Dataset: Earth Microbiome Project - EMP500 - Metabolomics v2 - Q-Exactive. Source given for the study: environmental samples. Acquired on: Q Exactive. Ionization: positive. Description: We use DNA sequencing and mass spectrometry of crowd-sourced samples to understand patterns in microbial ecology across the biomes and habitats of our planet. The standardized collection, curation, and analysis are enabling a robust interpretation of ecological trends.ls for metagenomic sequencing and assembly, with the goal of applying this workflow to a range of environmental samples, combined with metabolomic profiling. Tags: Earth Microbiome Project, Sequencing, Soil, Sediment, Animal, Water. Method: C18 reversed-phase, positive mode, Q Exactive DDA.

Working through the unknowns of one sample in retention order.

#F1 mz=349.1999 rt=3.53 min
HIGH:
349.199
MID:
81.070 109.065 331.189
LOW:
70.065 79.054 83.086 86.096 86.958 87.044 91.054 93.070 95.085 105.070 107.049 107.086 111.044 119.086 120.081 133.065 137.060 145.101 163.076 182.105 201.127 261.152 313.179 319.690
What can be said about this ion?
Precursor loses H2O to 331.189, 2 H2O to 313.179. Low-mass fragments fit 109.065 C7H9O+, 107.049 C7H7O+, 86.096 C5H12N+, 81.070 C6H9+, 79.054 C6H7+. Possible markers: 86.096 (leucine or isoleucine immonium). No formula scored well. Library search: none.

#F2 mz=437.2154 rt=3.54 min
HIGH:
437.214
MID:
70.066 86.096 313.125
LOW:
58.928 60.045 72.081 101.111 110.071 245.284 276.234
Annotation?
Low-mass fragments fit 110.071 C5H8N3+, 86.096 C5H12N+, 72.081 C4H10N+, 70.066 C4H8N+. Possible markers: 110.071 (histidine immonium), 86.096 (leucine or isoleucine immonium), 70.066 (proline immonium). No formula scored well. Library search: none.

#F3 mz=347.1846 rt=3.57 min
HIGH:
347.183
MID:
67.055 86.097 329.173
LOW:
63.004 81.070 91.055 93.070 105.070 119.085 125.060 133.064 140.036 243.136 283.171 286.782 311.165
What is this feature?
Low-mass fragments fit 125.060 C7H9O2+, 105.070 C8H9+, 93.070 C7H9+, 86.097 C5H12N+, 67.055 C5H7+. Possible markers: 86.097 (leucine or isoleucine immonium). No formula scored well. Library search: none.

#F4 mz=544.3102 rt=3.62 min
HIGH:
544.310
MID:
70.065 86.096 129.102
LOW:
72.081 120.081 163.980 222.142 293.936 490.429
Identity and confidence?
Ion C25H47NNaO10+, likely [M+Na]+ of C25H47NO10; structure open. This ion alone may not settle the call. Estimated probability 0.81.

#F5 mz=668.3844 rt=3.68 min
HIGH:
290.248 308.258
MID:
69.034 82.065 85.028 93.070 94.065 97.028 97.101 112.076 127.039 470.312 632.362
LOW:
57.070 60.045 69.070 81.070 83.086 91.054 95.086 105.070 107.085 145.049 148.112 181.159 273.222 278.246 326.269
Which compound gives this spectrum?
Ion C31H58NO14+, likely [M+H]+ of C31H57NO14; structure open. Estimated probability 0.83.

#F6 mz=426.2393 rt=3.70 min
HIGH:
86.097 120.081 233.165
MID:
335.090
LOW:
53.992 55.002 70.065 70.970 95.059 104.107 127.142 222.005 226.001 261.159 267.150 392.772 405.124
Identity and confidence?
Peaks explained: 267.150 C17H19N2O+, 261.159 C15H21N2O2+, 233.165 C14H21N2O+, 120.081 C8H10N+, 86.097 C5H12N+, 70.065 C4H8N+. Tentatively Leu-Phe-Phe, CC(C)CC(N)C(=O)NC(Cc1ccccc1)C(=O)NC(Cc1ccccc1)C(=O)O or a related isomer (C24H31N3O4, [M+H]+). Estimated probability 0.52.
Ranked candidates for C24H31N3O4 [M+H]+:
Phe-Leu-Phe, CC(C)CC(NC(=O)C(N)Cc1ccccc1)C(=O)NC(Cc1ccccc1)C(=O)O 25%
Leu-Phe-Phe, CC(C)CC(N)C(=O)NC(Cc1ccccc1)C(=O)NC(Cc1ccccc1)C(=O)O 14%
Phe-Phe-Leu, CC(C)CC(NC(=O)C(Cc1ccccc1)NC(=O)C(N)Cc1ccccc1)C(=O)O 4%
Phe-Ile-Phe, CCC(C)C(NC(=O)C(N)Cc1ccccc1)C(=O)NC(Cc1ccccc1)C(=O)O 3%
not listed 54%

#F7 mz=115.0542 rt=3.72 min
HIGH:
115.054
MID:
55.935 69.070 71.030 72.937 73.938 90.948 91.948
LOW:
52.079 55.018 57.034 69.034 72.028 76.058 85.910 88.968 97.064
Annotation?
Reads as inorganic or metal-containing ion. This scan alone may not settle the call. Estimated probability 0.78.

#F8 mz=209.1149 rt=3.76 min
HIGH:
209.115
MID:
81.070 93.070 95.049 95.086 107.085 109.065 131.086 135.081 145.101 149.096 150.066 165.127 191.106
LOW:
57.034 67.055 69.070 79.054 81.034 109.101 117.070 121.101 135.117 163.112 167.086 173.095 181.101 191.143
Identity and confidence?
Best ion formula, uncertain: C10H18NaO3+. The call may need more than this one scan. Estimated probability 0.74.
